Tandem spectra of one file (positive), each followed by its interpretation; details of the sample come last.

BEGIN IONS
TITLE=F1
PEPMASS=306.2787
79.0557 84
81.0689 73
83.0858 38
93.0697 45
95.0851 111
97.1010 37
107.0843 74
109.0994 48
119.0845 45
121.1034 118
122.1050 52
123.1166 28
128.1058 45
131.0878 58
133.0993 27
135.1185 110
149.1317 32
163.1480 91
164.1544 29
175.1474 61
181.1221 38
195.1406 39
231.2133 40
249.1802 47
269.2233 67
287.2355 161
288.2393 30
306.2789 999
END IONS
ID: Tentative composition C20H36NO+. Eluted at 5.9 min.

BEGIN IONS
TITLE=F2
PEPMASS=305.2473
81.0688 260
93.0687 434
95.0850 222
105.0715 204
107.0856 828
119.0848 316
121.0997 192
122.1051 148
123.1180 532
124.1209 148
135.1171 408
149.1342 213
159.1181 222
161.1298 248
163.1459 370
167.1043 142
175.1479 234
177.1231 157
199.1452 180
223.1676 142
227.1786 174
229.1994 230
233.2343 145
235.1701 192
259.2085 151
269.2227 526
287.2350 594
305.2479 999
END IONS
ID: The ion is C20H33O2+. Eluted at 5.9 min.

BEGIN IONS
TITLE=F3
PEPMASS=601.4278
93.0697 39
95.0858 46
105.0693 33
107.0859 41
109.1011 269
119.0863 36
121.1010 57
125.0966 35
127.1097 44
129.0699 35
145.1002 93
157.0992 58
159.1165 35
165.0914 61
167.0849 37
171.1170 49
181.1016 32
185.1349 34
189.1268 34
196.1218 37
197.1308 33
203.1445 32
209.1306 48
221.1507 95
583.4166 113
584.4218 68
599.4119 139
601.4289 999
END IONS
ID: Losses from the precursor: H2O to 583.4166. Low-mass fragments fit 159.1165 C12H15+, 145.1002 C11H13+, 129.0699 C10H9+, 121.1010 C9H13+, 109.1011 C8H13+, 105.0693 C8H9+, 95.0858 C7H11+, 93.0697 C7H9+. Eluted at 6.0 min.

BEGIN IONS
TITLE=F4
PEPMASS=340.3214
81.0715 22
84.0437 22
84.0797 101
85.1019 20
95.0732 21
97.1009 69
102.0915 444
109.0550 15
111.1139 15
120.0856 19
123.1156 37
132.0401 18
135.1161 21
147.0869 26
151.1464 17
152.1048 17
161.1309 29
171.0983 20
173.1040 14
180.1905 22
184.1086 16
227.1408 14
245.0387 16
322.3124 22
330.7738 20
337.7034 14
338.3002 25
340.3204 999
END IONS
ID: C21H42NO2+; most likely C21H41NO2 as [M+H]+. No structure assigned. Eluted at 6.1 min.
Structure candidates for C21H41NO2 [M+H]+, most likely first: N-(2-oxopentan-3-yl)hexadecanamide, CCCCCCCCCCCCCCCC(=O)NC(CC)C(C)=O: 0.14; N-(4-oxopentyl)hexadecanamide, CCCCCCCCCCCCCCCC(=O)NCCCC(C)=O: 0.12; not listed: 0.74
Peaks: 84.0437 C4H6NO+; 84.0797 C5H10N+; 85.1019 C6H13+; 97.1009 C7H13+; 102.0915 C5H12NO+; 123.1156 C9H15+; 135.1161 C10H15+; 340.3204 C21H42NO2+ (precursor)

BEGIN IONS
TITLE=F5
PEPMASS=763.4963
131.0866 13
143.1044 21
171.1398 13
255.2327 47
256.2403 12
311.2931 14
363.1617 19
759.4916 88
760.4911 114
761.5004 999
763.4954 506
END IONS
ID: Tentative composition C38H74NaO13+. The selected precursor is its M+2 isotope peak. Eluted at 6.1 min.

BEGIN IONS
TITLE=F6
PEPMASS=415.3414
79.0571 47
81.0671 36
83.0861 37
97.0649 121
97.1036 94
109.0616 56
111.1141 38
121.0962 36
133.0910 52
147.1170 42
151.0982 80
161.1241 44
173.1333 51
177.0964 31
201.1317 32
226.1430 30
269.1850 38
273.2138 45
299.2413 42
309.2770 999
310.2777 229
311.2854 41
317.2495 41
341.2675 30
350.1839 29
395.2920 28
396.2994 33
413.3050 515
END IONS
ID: C24H47O5+; most likely C24H46O5 as [M+H]+. No structure assigned. Class: Fatty Acyls. Eluted at 6.2 min.
Structure candidates for C24H46O5 [M+H]+, most likely first: 2-[2-(2-hydroxyethoxy)ethoxy]ethyl (Z)-octadec-9-enoate, CCCCCCCCC=CCCCCCCCC(=O)OCCOCCOCCO: 0.44; not listed: 0.56
Peaks: 97.0649 C6H9O+; 147.1170 C11H15+; 309.2770 C20H37O2+

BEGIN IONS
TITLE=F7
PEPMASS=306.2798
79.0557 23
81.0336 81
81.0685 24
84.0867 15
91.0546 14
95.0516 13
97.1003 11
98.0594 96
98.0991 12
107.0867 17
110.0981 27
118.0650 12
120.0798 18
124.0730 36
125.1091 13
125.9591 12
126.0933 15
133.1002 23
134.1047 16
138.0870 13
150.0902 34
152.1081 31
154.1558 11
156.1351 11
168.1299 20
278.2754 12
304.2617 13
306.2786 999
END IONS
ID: Low-mass fragments fit 133.1002 C10H13+, 120.0798 C8H10N+, 98.0594 C5H8NO+, 97.1003 C7H13+, 91.0546 C7H7+, 81.0336 C5H5O+. Eluted at 6.4 min.

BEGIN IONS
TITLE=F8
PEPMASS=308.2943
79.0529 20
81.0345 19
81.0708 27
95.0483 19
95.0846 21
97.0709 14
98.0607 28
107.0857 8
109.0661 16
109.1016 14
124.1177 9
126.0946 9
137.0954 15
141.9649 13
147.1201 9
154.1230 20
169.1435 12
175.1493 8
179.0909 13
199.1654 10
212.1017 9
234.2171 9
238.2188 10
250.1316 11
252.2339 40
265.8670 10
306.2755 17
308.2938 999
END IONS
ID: The ion is C20H38NO+. Eluted at 6.5 min.

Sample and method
Source: Homo sapiens
Acquired on: maXis
Study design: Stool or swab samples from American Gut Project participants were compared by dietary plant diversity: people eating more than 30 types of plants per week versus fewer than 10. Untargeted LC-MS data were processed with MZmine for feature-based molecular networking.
Treatment: diet with more than 30 types of plants
Method: maXis QTOF LC-MS
Title: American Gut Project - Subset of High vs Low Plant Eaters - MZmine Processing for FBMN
